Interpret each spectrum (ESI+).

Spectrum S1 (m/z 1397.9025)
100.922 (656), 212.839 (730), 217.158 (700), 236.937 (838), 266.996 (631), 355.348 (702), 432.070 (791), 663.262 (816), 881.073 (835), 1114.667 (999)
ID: Ion formula probably C77H130NaO20+. A better scan would help confirm this. Eluted at 943 s.

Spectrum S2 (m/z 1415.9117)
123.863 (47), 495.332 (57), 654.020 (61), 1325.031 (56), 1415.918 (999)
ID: Ion formula probably C77H132NaO21+. Another ion of the same compound would help confirm this. Eluted at 943 s.

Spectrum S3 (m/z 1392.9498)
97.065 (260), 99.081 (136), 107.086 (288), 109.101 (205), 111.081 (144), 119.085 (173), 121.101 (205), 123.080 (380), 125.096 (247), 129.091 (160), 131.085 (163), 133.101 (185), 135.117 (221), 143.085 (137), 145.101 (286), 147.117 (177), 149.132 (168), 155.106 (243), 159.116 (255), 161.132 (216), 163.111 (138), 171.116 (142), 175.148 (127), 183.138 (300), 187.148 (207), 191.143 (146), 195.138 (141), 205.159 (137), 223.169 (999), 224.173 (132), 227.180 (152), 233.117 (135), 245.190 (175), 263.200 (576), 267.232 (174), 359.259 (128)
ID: Ion formula probably C77H134NO20+. Confidence 0.78. Eluted at 944 s.
Peak formulas, by exact mass: m/z 97.065 C6H9O+; m/z 99.081 C6H11O+; m/z 107.086 C8H11+; m/z 109.101 C8H13+; m/z 111.081 C7H11O+; m/z 119.085 C9H11+; m/z 121.101 C9H13+; m/z 125.096 C8H13O+; m/z 129.091 C7H13O2+; m/z 131.085 C10H11+; m/z 133.101 C10H13+; m/z 135.117 C10H15+; m/z 145.101 C11H13+; m/z 147.117 C11H15+; m/z 149.132 C11H17+; m/z 161.132 C12H17+; m/z 175.148 C13H19+; m/z 183.138 C11H19O2+; m/z 191.143 C13H19O+; m/z 205.159 C14H21O+; m/z 227.180 C17H23+; m/z 267.232 C17H31O2+; m/z 359.259 C23H35O3+

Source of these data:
Species: Theonella swinhoei
MS platform: Q Exactive
Preparation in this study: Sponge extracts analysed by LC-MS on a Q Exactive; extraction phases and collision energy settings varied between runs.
Data set: Theonella swinhoei (white chemotype)
